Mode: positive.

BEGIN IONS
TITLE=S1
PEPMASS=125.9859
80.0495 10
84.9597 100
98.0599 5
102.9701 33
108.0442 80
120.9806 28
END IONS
Probably not a sample metabolite as such: calcium adduct ion, CaC3H4NO2+. It comes off at 4.8 min.

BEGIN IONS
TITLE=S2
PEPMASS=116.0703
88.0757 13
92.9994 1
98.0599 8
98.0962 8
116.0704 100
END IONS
Ion C5H10NO2+, likely [M+H]+ of C5H9NO2; structure open. It comes off at 4.8 min.
Peak assignments: 88.0757 C4H10NO+ loss of CO; 98.0599 C5H8NO+ loss of H2O; 116.0704 C5H10NO2+ precursor

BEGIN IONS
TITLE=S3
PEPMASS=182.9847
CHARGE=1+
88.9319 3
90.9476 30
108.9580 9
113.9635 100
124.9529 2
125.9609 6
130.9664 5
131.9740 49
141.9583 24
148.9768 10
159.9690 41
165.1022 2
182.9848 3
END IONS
Probably not a sample metabolite as such: iron adduct ion, FeC5H7N2O2+. It comes off at 4.9 min.

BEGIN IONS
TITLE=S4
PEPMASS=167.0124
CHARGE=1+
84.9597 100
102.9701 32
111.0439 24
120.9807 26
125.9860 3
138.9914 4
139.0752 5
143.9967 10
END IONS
Likely inorganic or metal-containing ion. It comes off at 4.9 min.

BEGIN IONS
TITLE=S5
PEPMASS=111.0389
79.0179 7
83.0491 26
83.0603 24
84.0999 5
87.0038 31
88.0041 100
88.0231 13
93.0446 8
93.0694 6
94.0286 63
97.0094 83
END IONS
No confident formula. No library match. It comes off at 4.9 min.

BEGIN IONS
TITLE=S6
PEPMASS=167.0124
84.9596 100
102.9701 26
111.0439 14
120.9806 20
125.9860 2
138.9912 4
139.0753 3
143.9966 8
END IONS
Likely inorganic or metal-containing ion. It comes off at 5.0 min.

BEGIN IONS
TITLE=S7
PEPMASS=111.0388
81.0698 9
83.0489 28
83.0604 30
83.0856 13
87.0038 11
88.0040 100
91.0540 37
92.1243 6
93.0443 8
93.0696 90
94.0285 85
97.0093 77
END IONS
No confident formula. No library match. It comes off at 5.0 min.

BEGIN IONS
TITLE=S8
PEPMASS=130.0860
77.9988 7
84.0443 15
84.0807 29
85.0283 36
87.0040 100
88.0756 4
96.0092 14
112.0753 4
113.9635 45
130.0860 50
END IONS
Ion formula C6H12NO2+; adduct and structure open. Some main peaks are unassigned, so the spectrum may be mixed. It comes off at 5.0 min.

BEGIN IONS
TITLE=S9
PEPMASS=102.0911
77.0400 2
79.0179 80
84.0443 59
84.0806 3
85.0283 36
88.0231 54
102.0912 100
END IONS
Ion formula C5H12NO+; adduct and structure open. It comes off at 5.0 min.

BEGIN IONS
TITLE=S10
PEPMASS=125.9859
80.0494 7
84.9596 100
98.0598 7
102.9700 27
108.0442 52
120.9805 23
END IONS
Probably not a sample metabolite as such: calcium adduct ion, CaC3H4NO2+. It comes off at 5.0 min.

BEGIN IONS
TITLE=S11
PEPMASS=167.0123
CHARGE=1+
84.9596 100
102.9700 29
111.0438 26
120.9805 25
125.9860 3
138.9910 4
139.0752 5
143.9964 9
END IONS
Probably not a sample metabolite as such: calcium adduct ion, CaC5H7N2O2+. It comes off at 5.1 min.

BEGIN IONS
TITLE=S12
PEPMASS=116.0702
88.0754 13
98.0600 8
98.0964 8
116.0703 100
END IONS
Ion C5H10NO2+, likely [M+H]+ of C5H9NO2; structure open. It comes off at 5.1 min.
Ranked candidates for C5H9NO2 [M+H]+: 3-hydroxy-1,3-dimethylazetidin-2-one, CN1CC(C)(O)C1=O (5%); 3-hydroxypiperidin-2-one, O=C1NCCCC1O (5%); none of these (90%)
Peak assignments: 88.0754 C4H10NO+ loss of CO; 98.0600 C5H8NO+ loss of H2O; 116.0703 C5H10NO2+ precursor

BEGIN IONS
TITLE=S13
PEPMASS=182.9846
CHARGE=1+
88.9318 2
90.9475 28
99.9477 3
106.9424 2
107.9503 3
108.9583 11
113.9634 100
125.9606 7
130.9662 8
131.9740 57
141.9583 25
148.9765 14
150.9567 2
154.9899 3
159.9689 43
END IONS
Probably not a sample metabolite as such: iron adduct ion, FeC5H7N2O2+. It comes off at 5.1 min.

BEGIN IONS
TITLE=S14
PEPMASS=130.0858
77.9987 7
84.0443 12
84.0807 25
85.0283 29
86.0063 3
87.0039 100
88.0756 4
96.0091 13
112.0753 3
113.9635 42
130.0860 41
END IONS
Ion C6H12NO2+, likely [M+H]+ of C6H11NO2; structure open. Some main peaks are unassigned, so the spectrum may be mixed. It comes off at 5.1 min.

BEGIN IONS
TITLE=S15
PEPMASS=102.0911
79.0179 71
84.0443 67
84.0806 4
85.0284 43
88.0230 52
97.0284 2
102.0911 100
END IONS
Ion formula C5H12NO+; adduct and structure open. It comes off at 5.2 min.

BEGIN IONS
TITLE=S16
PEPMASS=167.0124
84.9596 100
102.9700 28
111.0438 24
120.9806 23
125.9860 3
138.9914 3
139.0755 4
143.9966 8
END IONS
Probably not a sample metabolite as such: calcium adduct ion, CaC5H7N2O2+. It comes off at 5.2 min.

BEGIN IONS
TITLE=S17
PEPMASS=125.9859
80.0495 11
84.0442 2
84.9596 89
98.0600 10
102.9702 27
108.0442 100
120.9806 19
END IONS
Probably not a sample metabolite as such: calcium adduct ion, CaC3H4NO2+. It comes off at 5.2 min.

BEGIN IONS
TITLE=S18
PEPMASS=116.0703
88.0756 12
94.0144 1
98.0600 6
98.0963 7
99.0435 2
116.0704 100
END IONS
Ion C5H10NO2+, likely [M+H]+ of C5H9NO2; structure open. It comes off at 5.2 min.
Ranked candidates for C5H9NO2 [M+H]+: 3-hydroxy-1,3-dimethylazetidin-2-one, CN1CC(C)(O)C1=O (12%); 3-hydroxypiperidin-2-one, O=C1NCCCC1O (8%); N-ethyl-N-(2-oxoethyl)formamide, CCN(C=O)CC=O (4%); none of these (76%)
Peak assignments: 88.0756 C4H10NO+ loss of CO; 98.0600 C5H8NO+ loss of H2O; 99.0435 C5H7O2+ loss of NH3; 116.0704 C5H10NO2+ precursor

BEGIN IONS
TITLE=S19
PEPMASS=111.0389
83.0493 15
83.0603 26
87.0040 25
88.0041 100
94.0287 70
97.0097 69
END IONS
No confident formula. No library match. It comes off at 5.2 min.

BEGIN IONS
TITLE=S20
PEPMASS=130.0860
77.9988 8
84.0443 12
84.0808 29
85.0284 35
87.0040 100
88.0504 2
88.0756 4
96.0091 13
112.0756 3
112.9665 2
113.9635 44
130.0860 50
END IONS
Ion formula C6H12NO2+; adduct and structure open. Some main peaks are unassigned, so the spectrum may be mixed. It comes off at 5.2 min.

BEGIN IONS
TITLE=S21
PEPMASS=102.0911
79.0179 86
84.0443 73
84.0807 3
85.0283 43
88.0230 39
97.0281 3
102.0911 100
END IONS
Ion formula C5H12NO+; adduct and structure open. It comes off at 5.3 min.

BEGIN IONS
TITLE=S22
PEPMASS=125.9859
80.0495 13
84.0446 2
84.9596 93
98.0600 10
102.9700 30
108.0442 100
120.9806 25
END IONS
Probably not a sample metabolite as such: calcium adduct ion, CaC3H4NO2+. It comes off at 5.3 min.

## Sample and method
Acquired on: Q Exactive
Material: tobacco stain extract
Run type: standard
Extract: methanol-water (1:1)
Method: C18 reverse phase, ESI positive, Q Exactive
Dataset: phase2 1000 teeth
